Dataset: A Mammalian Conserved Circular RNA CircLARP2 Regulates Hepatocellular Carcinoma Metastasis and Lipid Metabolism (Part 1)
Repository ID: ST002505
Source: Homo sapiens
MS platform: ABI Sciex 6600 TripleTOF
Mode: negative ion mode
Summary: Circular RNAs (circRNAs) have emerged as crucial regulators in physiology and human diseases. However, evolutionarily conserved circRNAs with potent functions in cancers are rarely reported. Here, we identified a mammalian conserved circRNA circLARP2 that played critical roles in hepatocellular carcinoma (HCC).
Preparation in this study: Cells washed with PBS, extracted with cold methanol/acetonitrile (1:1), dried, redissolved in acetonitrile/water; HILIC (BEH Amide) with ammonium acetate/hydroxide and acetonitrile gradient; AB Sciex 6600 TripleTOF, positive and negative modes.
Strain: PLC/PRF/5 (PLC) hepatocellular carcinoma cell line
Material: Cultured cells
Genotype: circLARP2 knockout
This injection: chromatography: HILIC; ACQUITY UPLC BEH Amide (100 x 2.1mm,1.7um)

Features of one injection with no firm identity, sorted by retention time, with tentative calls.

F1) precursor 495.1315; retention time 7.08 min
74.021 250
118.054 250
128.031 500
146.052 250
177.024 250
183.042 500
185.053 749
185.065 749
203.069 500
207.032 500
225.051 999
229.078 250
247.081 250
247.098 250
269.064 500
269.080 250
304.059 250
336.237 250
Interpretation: No formula scored well. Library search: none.

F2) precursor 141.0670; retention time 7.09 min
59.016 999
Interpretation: Ion formula probably C6H9N2O2-. May be an in-source fragment. Much of the strong signal is not assigned to this ion. The spectrum may be mixed.

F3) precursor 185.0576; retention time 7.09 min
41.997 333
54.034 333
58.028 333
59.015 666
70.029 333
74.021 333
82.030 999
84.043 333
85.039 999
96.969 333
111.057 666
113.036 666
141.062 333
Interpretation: C7H9N2O4-; most likely C7H12N2O5 as [M-H-H2O]-. No structure assigned. Class: Carboxylic acids and derivatives. This ion alone may not settle the call.
Assigned peaks: 41.997 = CNO-; 54.034 = C3H4N-; 59.015 = C2H3O2-; 70.029 = C3H4NO-; 82.030 = C4H4NO-; 111.057 = C5H7N2O-; 113.036 = C4H5N2O2-

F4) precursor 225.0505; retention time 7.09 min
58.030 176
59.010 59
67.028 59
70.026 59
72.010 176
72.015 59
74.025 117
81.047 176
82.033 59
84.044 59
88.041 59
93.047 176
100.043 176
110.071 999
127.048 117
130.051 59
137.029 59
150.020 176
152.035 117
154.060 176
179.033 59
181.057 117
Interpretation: Ion formula probably C7H10N2NaO5-. This ion alone may not settle the call.

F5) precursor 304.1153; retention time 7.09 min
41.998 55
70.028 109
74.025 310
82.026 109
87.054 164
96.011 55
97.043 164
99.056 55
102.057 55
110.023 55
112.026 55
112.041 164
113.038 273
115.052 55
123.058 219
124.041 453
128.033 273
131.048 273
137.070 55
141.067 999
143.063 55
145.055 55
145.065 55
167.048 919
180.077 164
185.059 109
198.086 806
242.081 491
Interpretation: C11H18N3O7-; most likely C11H19N3O7 as [M-H]-. No structure assigned.
Assigned peaks: 41.998 = CNO-; 74.025 = C2H4NO2-; 99.056 = C4H7N2O-; 102.057 = C4H8NO2-; 112.026 = CH6NO5-; 112.041 = C5H6NO2-; 115.052 = C4H7N2O2-; 124.041 = C6H6NO2-; 141.067 = C6H9N2O2-; 145.065 = C10H9O-; 180.077 = C8H10N3O2-

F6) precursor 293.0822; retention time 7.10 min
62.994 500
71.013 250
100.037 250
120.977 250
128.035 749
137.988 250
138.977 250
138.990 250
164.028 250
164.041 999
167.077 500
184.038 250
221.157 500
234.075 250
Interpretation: Ion formula probably C10H17N2O6S-. A better scan would help confirm this.
Candidates for C10H18N2O6S [M-H]-, with the chance of each: gamma-Glutamyl-methionine sulfoxide, C[S+]([O-])CCC(NC(=O)CCC(N)C(=O)O)C(=O)O: 17%; none of these: 83%
Assigned peaks: 71.013 = C3H3O2-; 120.977 = C2HO6-; 128.035 = C5H6NO3-

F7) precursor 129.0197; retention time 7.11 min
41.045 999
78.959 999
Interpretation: Composition C5H5O4-; not identified further. A better scan would help confirm this. Much of the strong signal is not assigned to this ion.

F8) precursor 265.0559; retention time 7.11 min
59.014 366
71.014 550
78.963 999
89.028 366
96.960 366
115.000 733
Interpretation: C9H13O9-; most likely C9H14O9 as [M-H]-. No structure assigned. Much of the strong signal is not assigned to this ion.

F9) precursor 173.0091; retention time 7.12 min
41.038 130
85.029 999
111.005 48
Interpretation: Likely Aconitic acid, O=C(O)C=C(CC(=O)O)C(=O)O (C6H6O6, [M-H]-). Class: Carboxylic acids and derivatives.
Candidates for C6H6O6 [M-H]-, with the chance of each: Aconitic acid, O=C(O)C=C(CC(=O)O)C(=O)O: 80%; 3,4-dihydroxyhexa-2,4-dienedioic acid, O=C(O)C=C(O)C(O)=CC(=O)O: 3%; none of these: 17%
Assigned peaks: 41.038 = C3H5-; 85.029 = C4H5O2-

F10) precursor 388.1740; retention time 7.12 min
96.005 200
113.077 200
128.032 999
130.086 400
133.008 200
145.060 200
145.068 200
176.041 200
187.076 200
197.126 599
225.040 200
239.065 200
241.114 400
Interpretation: Ion formula probably C16H26N3O8-.

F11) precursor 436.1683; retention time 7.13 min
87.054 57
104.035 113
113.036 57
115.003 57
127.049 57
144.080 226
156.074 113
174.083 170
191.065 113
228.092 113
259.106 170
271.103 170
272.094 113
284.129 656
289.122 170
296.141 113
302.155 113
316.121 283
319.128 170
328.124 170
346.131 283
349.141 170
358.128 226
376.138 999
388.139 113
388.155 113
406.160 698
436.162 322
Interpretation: By mass alone: 115.003 C4H3O4-, 104.035 C3H6NO3-. No formula scored well. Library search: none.

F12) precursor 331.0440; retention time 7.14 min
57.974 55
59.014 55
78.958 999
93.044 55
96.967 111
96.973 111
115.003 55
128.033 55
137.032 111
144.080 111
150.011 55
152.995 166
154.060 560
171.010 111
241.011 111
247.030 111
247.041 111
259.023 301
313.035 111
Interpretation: C9H16O11P-; most likely C9H17O11P as [M-H]-. No structure assigned. Class: Organooxygen compounds. A better scan would help confirm this.
Candidates for C9H17O11P [M-H]-, with the chance of each: O=C(CO)COP(=O)(O)OC1C(O)C(O)C(O)C(O)C1O (in silico): 17%; O=C(O)CCOP(=O)(O)OC1C(O)C(O)C(O)C(O)C1O (in silico): 3%; none of these: 80%
Assigned peaks: 59.014 = C2H3O2-; 78.958 = O3P-; 115.003 = C4H3O4-; 152.995 = C3H6O5P-; 241.011 = C6H10O8P-; 259.023 = C6H12O9P-

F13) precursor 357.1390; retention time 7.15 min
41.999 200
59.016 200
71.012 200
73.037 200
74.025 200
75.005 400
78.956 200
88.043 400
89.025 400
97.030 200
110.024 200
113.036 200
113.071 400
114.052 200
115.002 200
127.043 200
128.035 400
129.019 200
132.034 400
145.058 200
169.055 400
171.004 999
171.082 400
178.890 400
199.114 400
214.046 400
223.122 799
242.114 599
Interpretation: By mass alone: 97.030 C5H5O2-, 74.025 C2H4NO2-. Often a marker: 74.025 (glycinate); isomers are possible. No formula scored well. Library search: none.

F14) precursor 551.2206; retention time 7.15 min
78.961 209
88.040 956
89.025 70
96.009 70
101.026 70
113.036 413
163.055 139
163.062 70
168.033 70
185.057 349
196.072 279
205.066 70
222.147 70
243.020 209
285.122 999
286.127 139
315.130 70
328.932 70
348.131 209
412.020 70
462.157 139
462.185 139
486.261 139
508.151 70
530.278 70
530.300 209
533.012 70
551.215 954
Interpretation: By mass alone: 88.040 C3H6NO2-. Ranked ion formulas (unconfirmed): C21H35N4O13- (score 0.11, explains 74%). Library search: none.

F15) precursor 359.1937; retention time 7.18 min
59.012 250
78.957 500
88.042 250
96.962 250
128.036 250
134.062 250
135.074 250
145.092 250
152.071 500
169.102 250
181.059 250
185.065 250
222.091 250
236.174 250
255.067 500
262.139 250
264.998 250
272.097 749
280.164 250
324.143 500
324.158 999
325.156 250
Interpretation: By mass alone: 88.042 C3H6NO2-. No formula scored well. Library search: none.

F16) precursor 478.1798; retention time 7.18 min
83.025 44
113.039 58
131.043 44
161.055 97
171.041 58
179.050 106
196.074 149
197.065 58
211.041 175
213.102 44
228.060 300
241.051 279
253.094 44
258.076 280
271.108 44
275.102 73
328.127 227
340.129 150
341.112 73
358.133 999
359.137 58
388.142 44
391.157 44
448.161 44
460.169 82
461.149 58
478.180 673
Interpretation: C17H28N5O11-; most likely C17H29N5O11 as [M-H]-. No structure assigned. A better scan would help confirm this.
Assigned peaks: 83.025 = C3H3N2O-; 113.039 = C9H5-; 171.041 = C6H7N2O4-; 179.050 = C13H7O-; 211.041 = C13H7O3-; 271.108 = C15H15N2O3-; 275.102 = C14H15N2O4-; 460.169 = C17H26N5O10-; 461.149 = C17H25N4O11-; 478.180 = C17H28N5O11- precursor

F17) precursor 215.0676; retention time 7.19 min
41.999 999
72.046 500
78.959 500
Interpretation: Ion formula probably C8H11N2O5-.
Assigned peaks: 41.999 = CNO-; 72.046 = C3H6NO-

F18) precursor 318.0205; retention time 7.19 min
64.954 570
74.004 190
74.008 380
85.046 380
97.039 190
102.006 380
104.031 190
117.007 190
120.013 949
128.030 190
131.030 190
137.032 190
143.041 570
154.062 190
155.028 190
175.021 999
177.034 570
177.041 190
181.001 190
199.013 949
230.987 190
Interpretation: [M+Na-2H]- of C8H15N3O5S2; probably Cystinylglycine, NC(CSSCC(N)C(=O)NCC(=O)O)C(=O)O or a near isomer. Class: Carboxylic acids and derivatives. This ion alone may not settle the call.
Assigned peaks: 74.008 = C2H4NS-; 97.039 = C2H6N2NaO-; 102.006 = C3HN3Na-; 117.007 = C4H2N2NaO-; 120.013 = C3H6NO2S-; 137.032 = C4H6N2NaO2-; 154.062 = C6H8N3O2-; 155.028 = C6H7N2OS-; 177.034 = C5H9N2O3S-; 177.041 = C7H13OS2-; 181.001 = C5H9O3S2-; 230.987 = C5H8N2NaO3S2-

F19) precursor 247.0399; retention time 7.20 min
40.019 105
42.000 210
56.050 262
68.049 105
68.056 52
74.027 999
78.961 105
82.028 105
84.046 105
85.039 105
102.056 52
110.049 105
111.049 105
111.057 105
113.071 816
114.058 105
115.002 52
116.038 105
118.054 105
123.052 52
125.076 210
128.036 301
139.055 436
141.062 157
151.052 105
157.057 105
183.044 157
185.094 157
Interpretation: Composition C8H11N2O5S-; not identified further. A better scan would help confirm this.
